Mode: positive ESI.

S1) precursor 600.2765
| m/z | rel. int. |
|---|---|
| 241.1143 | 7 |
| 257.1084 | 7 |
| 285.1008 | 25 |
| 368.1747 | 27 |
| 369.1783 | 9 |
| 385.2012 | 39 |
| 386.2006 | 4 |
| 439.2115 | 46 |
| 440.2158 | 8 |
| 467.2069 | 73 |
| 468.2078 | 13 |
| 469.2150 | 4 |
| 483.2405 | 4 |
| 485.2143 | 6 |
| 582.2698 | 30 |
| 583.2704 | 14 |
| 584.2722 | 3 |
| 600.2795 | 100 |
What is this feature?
Neutral losses: H2O to 582.2698. Tentative formulas, best first: C32H42NO10+ 0.67; C32H43NO8P+ 0.08. Top candidate: [M+H]+ of C32H41NO10. Under C32H42NO10+: assigned ions: 582.2698 C32H40NO9+, 485.2143 C27H33O8+, 483.2405 C28H35O7+, 467.2069 C27H31O7+, 439.2115 C26H31O6+, 385.2012 C23H29O5+, 368.1747 C18H26NO7+. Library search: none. Eluted at 209 s.

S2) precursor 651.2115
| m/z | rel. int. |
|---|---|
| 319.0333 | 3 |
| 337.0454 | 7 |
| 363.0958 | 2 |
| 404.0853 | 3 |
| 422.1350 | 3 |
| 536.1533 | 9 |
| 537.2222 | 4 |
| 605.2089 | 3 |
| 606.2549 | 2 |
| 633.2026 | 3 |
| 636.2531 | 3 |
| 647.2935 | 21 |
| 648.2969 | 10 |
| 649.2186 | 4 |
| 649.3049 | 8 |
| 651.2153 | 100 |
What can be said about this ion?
Neutral losses: H2O to 633.2026, CH2O2 to 605.2089. Formula: undetermined. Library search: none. Eluted at 219 s.

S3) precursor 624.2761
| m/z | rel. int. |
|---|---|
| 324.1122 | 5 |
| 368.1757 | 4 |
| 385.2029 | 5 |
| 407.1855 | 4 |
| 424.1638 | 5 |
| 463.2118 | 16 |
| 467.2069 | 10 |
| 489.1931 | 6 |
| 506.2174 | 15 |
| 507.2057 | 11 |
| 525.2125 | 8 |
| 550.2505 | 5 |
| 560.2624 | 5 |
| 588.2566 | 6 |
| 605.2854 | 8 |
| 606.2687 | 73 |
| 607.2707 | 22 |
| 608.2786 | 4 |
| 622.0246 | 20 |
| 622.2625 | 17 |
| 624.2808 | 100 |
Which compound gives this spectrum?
Neutral losses: H2O to 606.2687. Tentative formulas, best first: C27H47NO13P+ 0.59; C32H43NNaO10+ 0.26; C29H42N3O12+ 0.12. Top candidate: [M+H]+ of C27H46NO13P. Under C27H47NO13P+: main product ions: 606.2687 C27H45NO12P+, 588.2566 C27H43NO11P+, 560.2624 C26H43NO10P+, 525.2125 C22H38O12P+, 506.2174 C22H37NO10P+, 467.2069 C20H36O10P+, 463.2118 C21H36O9P+, 424.1638 C13H31NO12P+, 407.1855 C18H32O8P+. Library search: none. Eluted at 225 s.

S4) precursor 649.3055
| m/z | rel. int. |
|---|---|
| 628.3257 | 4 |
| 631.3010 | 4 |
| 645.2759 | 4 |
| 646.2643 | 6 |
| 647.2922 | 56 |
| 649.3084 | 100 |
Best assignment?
Tentative formulas, best first: C30H49O15+ 0.11. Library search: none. Eluted at 229 s.

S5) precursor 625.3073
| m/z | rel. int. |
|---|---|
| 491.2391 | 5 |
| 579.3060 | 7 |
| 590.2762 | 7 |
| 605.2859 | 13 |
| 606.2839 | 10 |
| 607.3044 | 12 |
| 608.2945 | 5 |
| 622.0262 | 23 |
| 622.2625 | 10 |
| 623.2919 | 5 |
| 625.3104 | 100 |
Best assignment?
Neutral losses: H2O to 607.3044, H2O + NH3 to 590.2762, CH2O2 to 579.3060. Formula: undetermined. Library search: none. Eluted at 236 s.

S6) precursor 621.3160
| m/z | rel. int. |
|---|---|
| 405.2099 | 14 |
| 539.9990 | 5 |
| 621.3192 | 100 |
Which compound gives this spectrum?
Likely formula C27H46N6O9 ([M+Na]+, ion C27H46N6NaO9+). A better scan would help confirm this. (p = 0.76). Eluted at 339 s.
Chance of each structure for C27H46N6O9 [M+Na]+: O=C1C=CC(=O)N(O)CCCCCNC(=O)CCC(=O)N(O)CCCCCNC(=O)CCC(=O)N(O)CCCCCN1 (in silico): 13%; none of these: 87%

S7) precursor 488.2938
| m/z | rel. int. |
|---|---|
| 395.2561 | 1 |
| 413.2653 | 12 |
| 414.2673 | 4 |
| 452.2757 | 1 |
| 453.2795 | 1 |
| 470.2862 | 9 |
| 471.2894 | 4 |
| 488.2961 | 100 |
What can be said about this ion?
Likely glycocholic acid, CC(CCC(=O)NCC(=O)O)C1CCC2C3C(O)CC4CC(O)CCC4(C)C3CC(O)C12C or a close isomer (C26H43NO6, [M+Na]+). Likely class: Steroids and steroid derivatives. (p = 0.81). Eluted at 589 s.
Chance of each structure for C26H43NO6 [M+Na]+: glycocholic acid, CC(CCC(=O)NCC(=O)O)C1CCC2C3C(O)CC4CC(O)CCC4(C)C3CC(O)C12C: 39%; CC(CCC(=O)NCC(=O)O)C1CCC2C3CC(O)C4CC(O)CCC4(C)C3CC(O)C12C: 11%; CC(CCC(=O)NCC(=O)O)C1CCC2C3(O)CCC4CC(O)CCC4(C)C3CC(O)C12C: 5%; none of these: 45%
Fragment ions: 488.2961 = C26H43NNaO6+ precursor; 470.2862 = C26H41NNaO5+ (loss of H2O); 413.2653 = C24H38NaO4+ (loss of C2H5NO2)

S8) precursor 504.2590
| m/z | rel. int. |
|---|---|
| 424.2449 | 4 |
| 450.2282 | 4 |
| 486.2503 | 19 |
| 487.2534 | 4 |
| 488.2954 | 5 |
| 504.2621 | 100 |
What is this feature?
Neutral losses: H2O to 486.2503, 3 H2O to 450.2282. Tentative formulas, best first: C27H38NO8+ 0.49; C25H39NNaO8+ 0.08. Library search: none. Eluted at 593 s.

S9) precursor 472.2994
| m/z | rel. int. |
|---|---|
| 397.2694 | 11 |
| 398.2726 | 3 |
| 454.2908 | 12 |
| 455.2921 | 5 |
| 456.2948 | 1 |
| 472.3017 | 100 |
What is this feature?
[M+Na]+ of C26H43NO5; best candidate, uncertain: glycodeoxycholic acid, CC(CCC(=O)NCC(=O)O)C1CCC2C3CCC4CC(O)CCC4(C)C3CC(O)C12C. Likely class: Steroids and steroid derivatives. (p = 0.68). Eluted at 644 s.
Chance of each structure for C26H43NO5 [M+Na]+: glycodeoxycholic acid, CC(CCC(=O)NCC(=O)O)C1CCC2C3CCC4CC(O)CCC4(C)C3CC(O)C12C: 68%; Glycoursodeoxycholic acid, CC(CCC(=O)NCC(=O)O)C1CCC2C3C(O)CC4CC(O)CCC4(C)C3CCC12C: 4%; Glycohyodeoxycholic acid, CC(CCC(=O)NCC(=O)O)C1CCC2C3CC(O)C4CC(O)CCC4(C)C3CCC12C: 4%; none of these: 24%
Fragment ions: 472.3017 = C26H43NNaO5+ precursor; 454.2908 = C26H41NNaO4+ (loss of H2O); 397.2694 = C24H38NaO3+ (loss of C2H5NO2)

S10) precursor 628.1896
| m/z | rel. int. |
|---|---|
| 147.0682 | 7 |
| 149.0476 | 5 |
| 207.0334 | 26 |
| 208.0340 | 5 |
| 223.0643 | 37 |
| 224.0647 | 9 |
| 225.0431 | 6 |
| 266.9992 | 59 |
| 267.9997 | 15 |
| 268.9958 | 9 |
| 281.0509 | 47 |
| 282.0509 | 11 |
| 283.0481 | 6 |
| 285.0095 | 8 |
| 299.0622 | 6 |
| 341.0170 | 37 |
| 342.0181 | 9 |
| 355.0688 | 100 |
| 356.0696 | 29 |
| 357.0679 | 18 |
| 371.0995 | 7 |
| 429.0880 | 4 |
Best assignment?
Formula: undetermined. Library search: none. Eluted at 756 s.

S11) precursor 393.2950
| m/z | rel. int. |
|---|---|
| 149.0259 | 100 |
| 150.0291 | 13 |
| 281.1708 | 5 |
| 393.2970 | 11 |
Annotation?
Tentative composition C22H42NaO4+. A better scan would help confirm this. Some main peaks are unassigned, so the spectrum may be mixed. Eluted at 784 s.

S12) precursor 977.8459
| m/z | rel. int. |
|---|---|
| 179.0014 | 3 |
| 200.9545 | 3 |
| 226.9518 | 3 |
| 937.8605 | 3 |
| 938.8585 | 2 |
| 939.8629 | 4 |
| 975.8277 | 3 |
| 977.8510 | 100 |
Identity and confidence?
Reads as siloxane background ion. A better scan would help confirm this. (p = 0.92). Eluted at 834 s.

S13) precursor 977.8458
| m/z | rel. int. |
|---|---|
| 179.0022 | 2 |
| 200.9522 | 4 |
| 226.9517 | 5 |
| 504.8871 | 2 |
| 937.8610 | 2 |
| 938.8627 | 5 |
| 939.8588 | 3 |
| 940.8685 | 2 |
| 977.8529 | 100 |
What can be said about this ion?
Reads as siloxane background ion. A better scan would help confirm this. (p = 0.92). Eluted at 863 s.

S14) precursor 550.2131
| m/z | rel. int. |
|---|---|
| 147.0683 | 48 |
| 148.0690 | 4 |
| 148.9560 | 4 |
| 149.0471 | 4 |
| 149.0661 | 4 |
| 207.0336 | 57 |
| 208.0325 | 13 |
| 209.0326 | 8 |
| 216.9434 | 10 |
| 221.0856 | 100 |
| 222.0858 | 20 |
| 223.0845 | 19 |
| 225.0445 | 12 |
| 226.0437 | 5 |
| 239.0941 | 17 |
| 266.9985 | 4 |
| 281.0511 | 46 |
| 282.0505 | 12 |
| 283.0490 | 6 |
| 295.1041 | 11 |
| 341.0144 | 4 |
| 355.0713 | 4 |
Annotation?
Reads as siloxane background ion. (p = 0.95). Eluted at 869 s.

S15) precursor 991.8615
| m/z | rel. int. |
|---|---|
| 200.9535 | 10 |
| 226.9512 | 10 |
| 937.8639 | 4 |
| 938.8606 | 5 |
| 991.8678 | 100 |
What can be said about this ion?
Reads as siloxane background ion. A better scan would help confirm this. (p = 0.93). Eluted at 870 s.

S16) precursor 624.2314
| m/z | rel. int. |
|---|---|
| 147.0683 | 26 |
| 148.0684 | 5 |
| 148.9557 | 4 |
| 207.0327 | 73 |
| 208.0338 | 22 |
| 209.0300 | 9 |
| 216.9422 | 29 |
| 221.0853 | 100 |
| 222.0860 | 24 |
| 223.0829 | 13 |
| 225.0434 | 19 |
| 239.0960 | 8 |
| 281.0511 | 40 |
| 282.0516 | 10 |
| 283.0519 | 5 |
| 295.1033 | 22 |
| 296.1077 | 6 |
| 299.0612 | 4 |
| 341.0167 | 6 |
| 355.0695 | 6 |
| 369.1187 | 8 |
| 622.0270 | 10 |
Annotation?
Reads as siloxane background ion. (p = 0.95). Eluted at 919 s.

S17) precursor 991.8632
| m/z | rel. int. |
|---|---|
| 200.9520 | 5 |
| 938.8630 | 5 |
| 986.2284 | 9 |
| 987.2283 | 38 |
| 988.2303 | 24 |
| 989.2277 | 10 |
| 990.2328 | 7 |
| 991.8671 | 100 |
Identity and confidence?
Reads as siloxane background ion. A better scan would help confirm this. (p = 0.93). Eluted at 924 s.

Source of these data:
Source: Streptomyces
Acquired on: Bruker maXis ESI Quadrupole TOF
Material: agar culture extract
Extract: methanol, solid phase extraction
Medium: YPM agar
Keywords: Streptomyces, Insect-associated
